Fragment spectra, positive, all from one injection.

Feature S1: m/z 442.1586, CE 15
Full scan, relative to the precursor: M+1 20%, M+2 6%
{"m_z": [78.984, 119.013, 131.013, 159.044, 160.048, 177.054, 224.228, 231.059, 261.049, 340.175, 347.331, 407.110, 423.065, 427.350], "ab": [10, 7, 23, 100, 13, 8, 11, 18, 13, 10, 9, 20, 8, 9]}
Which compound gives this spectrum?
Formula candidates: C22H24N3O7+, score 0.12. Eluted at 290 s.

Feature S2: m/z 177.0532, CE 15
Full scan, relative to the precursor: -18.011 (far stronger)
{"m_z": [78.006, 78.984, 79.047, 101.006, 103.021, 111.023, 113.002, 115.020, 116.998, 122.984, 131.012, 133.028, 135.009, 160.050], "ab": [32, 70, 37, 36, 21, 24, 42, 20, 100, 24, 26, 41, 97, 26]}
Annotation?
Precursor loses C2H6O to 131.012. Eluted at 292 s.

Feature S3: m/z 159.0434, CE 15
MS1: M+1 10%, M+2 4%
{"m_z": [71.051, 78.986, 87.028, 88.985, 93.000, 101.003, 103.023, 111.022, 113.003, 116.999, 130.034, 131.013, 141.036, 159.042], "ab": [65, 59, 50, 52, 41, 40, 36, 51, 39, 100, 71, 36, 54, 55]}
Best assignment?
Precursor loses C2H4 to 131.013. Eluted at 296 s.

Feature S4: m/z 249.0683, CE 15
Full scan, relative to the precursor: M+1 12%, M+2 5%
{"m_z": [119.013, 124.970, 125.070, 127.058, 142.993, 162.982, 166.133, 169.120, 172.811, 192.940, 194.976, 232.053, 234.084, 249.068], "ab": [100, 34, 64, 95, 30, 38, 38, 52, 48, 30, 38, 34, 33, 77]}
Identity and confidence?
Formula candidates: C12H13N2O2S+, score 0.49. Eluted at 301 s.

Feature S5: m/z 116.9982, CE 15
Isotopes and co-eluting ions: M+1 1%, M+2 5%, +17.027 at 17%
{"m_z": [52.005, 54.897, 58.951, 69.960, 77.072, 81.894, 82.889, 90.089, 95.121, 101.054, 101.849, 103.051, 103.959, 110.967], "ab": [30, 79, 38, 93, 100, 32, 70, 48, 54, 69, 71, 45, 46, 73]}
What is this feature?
Unknown. Eluted at 302 s.

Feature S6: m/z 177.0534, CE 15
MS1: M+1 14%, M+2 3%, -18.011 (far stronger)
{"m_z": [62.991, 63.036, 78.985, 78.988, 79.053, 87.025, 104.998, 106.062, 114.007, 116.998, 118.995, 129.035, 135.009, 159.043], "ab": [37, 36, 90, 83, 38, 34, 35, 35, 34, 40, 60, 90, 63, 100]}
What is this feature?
Precursor loses H2O to 159.043. Eluted at 304 s.

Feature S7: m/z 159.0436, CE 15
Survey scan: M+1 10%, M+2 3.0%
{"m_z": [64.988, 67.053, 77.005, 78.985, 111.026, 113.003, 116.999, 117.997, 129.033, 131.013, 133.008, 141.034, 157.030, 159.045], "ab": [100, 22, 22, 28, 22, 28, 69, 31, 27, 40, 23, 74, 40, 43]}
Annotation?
Precursor loses H2O to 141.034, C2H4 to 131.013, CH2O to 129.033. Eluted at 306 s.

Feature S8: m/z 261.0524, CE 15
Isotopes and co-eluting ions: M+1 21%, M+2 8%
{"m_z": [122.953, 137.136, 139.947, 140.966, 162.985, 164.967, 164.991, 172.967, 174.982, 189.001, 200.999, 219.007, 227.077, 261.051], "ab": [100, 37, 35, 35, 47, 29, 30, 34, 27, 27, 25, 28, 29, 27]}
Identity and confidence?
Precursor loses C3H6 to 219.007. Eluted at 307 s.

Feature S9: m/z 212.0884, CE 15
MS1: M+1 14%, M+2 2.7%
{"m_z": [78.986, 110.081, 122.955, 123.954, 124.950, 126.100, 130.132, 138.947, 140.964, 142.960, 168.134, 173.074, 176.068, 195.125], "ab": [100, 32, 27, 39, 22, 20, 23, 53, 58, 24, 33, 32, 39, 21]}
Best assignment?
Precursor loses 2 H2O to 176.068. Eluted at 307 s.

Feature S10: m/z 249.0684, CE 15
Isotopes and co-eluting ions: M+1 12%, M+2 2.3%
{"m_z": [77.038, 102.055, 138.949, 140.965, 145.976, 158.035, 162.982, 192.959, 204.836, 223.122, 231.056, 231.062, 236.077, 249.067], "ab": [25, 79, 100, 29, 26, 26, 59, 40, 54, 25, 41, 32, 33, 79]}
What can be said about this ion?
Precursor loses H2O to 231.056. Eluted at 309 s.

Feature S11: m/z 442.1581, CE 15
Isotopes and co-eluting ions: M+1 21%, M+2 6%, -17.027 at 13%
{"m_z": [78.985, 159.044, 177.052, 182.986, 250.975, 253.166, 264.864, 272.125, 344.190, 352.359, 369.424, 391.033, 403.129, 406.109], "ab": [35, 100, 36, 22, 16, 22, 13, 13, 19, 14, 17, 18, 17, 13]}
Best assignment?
Formula candidates: C21H29KN3O3S+, score 0.60. If right, neutral C21H29N3O3S, [M+K]+. Under C21H29KN3O3S+: fragments: 272.125 C16H18NO3+, 159.044 C10H7O2+, 78.985 CH3O2S+. Eluted at 310 s.

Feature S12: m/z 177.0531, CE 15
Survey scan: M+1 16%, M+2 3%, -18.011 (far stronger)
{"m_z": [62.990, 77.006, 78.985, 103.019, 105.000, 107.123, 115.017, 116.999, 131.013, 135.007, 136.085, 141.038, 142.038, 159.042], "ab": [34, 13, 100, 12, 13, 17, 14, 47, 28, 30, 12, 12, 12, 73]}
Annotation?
Precursor loses H2O to 159.042, C3H6 to 135.007. Eluted at 315 s.

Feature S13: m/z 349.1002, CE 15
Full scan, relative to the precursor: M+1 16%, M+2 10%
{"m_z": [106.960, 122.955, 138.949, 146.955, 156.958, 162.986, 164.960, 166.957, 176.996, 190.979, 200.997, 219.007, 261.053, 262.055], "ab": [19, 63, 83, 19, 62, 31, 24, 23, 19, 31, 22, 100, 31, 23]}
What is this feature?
No annotation. Eluted at 316 s.

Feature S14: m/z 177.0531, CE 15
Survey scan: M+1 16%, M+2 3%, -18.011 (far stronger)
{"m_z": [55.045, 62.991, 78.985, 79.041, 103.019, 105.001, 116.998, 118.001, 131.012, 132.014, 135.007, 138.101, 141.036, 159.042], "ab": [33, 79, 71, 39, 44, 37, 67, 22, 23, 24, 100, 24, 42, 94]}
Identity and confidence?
Precursor loses H2O to 159.042, C3H6 to 135.007, C2H6O to 131.012. Eluted at 316 s.

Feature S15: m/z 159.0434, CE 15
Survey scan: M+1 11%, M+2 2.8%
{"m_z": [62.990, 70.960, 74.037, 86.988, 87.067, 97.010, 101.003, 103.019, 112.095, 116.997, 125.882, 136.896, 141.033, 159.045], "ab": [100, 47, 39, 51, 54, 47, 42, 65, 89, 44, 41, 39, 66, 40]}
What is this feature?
Precursor loses H2O to 141.033, C3H6 to 116.997. Eluted at 316 s.

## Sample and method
Acquired on: Waters SYNAPT G2-S
